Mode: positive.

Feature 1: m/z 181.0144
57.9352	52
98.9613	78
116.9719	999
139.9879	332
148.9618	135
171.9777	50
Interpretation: Reads as inorganic or metal-containing ion. Confidence 0.80. tR 5.3 min.

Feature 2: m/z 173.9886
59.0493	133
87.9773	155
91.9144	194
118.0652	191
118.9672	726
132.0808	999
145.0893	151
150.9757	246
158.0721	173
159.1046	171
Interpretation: Unknown. tR 5.4 min.

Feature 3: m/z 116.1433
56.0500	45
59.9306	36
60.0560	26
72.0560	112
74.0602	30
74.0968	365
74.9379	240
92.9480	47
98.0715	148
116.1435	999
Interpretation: Ion C7H18N+, likely [M+H]+ of C7H17N; structure open. tR 5.5 min.

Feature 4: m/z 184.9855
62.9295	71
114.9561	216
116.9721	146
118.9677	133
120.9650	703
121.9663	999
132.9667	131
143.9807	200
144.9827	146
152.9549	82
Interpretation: Reads as inorganic or metal-containing ion. Confidence 0.80. tR 5.6 min.

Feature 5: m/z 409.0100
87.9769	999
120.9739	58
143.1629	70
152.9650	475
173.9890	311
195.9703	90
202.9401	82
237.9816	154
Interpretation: Reads as inorganic or metal-containing ion. Confidence 0.80. tR 5.6 min.

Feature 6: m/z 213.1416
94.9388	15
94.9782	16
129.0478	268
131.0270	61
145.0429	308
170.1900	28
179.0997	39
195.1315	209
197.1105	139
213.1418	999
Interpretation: Mass differences fit H2O to 195.1315. tR 5.6 min.

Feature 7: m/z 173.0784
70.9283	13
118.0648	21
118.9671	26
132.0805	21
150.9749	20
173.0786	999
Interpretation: Reads as inorganic or metal-containing ion. This scan alone may not settle the call. Confidence 0.71. tR 5.6 min.

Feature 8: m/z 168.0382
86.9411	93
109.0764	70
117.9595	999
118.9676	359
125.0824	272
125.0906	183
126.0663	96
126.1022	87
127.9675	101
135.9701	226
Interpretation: Unassigned. tR 5.7 min.

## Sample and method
Mass spectrometer: Q Exactive
Sample metadata: run type: blank
Study: ABX 3D Mouse Plates 22-28
MassIVE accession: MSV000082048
